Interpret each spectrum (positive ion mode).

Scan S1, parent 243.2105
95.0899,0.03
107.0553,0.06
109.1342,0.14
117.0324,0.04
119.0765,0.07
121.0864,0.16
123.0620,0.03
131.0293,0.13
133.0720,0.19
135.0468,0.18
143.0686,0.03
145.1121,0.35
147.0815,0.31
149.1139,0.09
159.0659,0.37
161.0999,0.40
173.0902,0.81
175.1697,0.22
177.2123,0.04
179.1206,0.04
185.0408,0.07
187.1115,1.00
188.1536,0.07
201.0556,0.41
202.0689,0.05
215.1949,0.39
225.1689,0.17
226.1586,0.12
The ion is C18H27+. This scan alone may not settle the call. Some main peaks are unassigned, so the spectrum may be mixed. It comes off at 19.3 min.

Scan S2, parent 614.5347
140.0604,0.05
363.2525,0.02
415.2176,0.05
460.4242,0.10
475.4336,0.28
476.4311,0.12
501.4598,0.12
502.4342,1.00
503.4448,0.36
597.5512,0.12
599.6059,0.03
Likely inorganic or metal-containing ion. This scan alone may not settle the call. It comes off at 19.4 min.

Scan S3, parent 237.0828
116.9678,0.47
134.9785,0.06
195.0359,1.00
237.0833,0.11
Likely calcium adduct ion: CaC8H21O3S+. It comes off at 19.3 min.

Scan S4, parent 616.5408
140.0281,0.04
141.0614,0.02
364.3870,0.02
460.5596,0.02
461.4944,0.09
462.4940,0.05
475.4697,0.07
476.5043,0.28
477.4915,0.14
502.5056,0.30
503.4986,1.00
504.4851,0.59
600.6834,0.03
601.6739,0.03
Likely inorganic or metal-containing ion. It comes off at 19.8 min.

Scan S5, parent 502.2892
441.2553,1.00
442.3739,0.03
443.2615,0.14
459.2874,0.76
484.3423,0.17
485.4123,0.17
The ion is C23H46NNaO7P+. This scan alone may not settle the call. Some main peaks are unassigned, so the spectrum may be mixed. It comes off at 20.4 min.

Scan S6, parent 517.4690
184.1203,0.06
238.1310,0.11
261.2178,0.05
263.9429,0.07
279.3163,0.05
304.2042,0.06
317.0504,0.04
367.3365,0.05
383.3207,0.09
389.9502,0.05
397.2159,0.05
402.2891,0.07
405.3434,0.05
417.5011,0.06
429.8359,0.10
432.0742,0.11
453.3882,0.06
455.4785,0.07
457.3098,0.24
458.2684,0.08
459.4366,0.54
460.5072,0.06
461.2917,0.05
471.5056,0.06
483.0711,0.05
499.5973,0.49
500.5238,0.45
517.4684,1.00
Ion formula probably C31H62N2NaO2+. This ion alone may not settle the call. It comes off at 20.2 min.

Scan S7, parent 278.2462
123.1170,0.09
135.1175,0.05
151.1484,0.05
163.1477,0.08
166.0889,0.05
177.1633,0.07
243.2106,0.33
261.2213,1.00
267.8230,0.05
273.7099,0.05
Losses from the precursor: H2O + NH3 to 243.2106. Ranked ion formulas (unconfirmed): C18H32NO+, score 0.72. If right, neutral C18H31NO, [M+H]+. Assuming C18H32NO+: main product ions: 261.2213 C18H29O+, 243.2106 C18H27+, 177.1633 C13H21+, 163.1477 C12H19+, 151.1484 C11H19+, 135.1175 C10H15+, 123.1170 C9H15+. It comes off at 20.0 min.

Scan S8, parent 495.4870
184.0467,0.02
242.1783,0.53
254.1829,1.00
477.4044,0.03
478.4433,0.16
Ion formula probably C31H63N2O2+. This scan alone may not settle the call. Some main peaks are unassigned, so the spectrum may be mixed. It comes off at 20.0 min.

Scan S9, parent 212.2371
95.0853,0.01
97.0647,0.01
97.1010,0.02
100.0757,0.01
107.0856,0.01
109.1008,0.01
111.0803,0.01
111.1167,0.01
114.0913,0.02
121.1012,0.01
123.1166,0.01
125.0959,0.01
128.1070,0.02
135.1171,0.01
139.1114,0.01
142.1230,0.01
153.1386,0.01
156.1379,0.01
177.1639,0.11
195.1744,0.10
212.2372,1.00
By mass alone: 111.1167 C8H15+, 97.1010 C7H13+. It comes off at 20.0 min.

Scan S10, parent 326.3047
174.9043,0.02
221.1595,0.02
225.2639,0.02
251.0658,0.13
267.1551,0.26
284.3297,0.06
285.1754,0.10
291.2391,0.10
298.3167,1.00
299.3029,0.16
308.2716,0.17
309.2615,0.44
The ion is C20H40NO2+. Some main peaks are unassigned, so the spectrum may be mixed. It comes off at 19.5 min.

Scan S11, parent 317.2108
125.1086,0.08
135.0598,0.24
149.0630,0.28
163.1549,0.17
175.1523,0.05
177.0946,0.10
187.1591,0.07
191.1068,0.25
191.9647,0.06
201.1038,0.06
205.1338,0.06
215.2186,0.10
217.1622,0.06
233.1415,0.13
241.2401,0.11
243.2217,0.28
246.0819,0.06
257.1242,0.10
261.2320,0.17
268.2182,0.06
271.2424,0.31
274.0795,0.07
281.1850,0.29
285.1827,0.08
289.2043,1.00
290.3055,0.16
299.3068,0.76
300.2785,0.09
The ion is C20H29O3+. This scan alone may not settle the call. It comes off at 20.0 min.

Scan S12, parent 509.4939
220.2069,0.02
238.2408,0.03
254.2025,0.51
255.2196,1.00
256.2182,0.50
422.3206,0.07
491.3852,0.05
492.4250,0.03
Ion formula probably C32H63N2O2+. What was isolated is the M+2 isotope of that ion. It comes off at 19.7 min.

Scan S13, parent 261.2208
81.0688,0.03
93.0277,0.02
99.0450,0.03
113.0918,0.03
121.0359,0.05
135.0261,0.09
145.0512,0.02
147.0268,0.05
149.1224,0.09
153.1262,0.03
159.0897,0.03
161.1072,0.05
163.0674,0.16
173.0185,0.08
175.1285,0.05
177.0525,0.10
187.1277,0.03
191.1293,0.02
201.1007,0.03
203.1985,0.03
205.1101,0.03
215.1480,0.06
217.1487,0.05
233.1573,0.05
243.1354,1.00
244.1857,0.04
The ion is C18H29O+. This scan alone may not settle the call. Some main peaks are unassigned, so the spectrum may be mixed. It comes off at 20.4 min.

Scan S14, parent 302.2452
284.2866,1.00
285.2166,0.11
The ion is C18H33NNaO+. This ion alone may not settle the call. Some main peaks are unassigned, so the spectrum may be mixed. It comes off at 20.4 min.

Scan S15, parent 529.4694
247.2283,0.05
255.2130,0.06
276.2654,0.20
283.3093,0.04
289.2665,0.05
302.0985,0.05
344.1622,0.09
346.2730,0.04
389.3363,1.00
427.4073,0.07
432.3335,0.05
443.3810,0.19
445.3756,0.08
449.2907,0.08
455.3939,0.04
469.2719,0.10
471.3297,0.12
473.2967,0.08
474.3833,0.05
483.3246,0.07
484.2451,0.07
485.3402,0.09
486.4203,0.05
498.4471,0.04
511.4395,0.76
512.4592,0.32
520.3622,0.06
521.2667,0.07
Ion formula probably C32H62N2NaO2+. This ion alone may not settle the call. It comes off at 19.6 min.

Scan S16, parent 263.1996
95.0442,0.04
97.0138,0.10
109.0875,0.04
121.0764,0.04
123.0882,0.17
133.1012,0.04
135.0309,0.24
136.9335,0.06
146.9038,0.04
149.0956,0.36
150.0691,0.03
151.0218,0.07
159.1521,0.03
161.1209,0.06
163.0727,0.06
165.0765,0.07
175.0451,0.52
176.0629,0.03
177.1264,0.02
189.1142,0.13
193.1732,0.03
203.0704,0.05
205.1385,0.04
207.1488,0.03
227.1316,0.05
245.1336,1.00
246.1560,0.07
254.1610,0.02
The ion is C17H27O2+. This scan alone may not settle the call. Some main peaks are unassigned, so the spectrum may be mixed. It comes off at 20.1 min.

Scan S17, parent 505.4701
184.0583,0.06
199.0320,0.02
264.2299,1.00 (C15H31NNaO+)
375.3361,0.03
391.4156,0.02
403.4158,0.03
417.2417,0.02
418.1735,0.02
420.1127,0.04
424.3115,0.04
444.3720,0.04
445.3229,0.08
446.3224,0.08
447.2535,0.07
449.2864,0.03
460.4519,0.03
462.3250,0.05
469.4606,0.04
470.5421,0.04
487.4610,0.31 (C30H60N2NaO+)
488.4643,0.53
489.3102,0.02
499.5323,0.03
Ion formula probably C30H62N2NaO2+. This ion alone may not settle the call. It comes off at 20.4 min.

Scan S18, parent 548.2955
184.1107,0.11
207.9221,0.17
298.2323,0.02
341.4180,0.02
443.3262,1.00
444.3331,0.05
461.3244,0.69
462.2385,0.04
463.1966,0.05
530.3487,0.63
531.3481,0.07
The ion is C24H48NNaO9P+. This scan alone may not settle the call. It comes off at 20.1 min.

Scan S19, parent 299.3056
98.0917,0.03
119.1478,0.03
140.0875,0.02
165.1785,0.03
179.1726,0.04
193.0821,0.10
196.9447,0.04
199.1643,0.10
204.2077,0.03
208.7565,0.04
211.2094,0.02
212.1791,0.02
221.1741,0.03
233.9324,0.02
237.2191,0.03
239.0410,0.07
239.8842,0.02
241.1541,0.09
242.2404,0.02
243.1636,0.07
246.2708,0.04
249.2576,0.06
254.3138,0.05
267.1573,0.13
270.3166,0.04
271.2686,0.08
281.2947,1.00 (C18H37N2+)
282.2434,0.30
Ion formula probably C18H39N2O+. It comes off at 19.6 min.

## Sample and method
Organism: Homo sapiens
Acquired on: LTQ Orbitrap Velos
Material: Calu-3 2B4 cells
Method: lipidomics, positive mode
Treatment: MERS-CoV delta4b mutant infection
Time: 7 hours
Title: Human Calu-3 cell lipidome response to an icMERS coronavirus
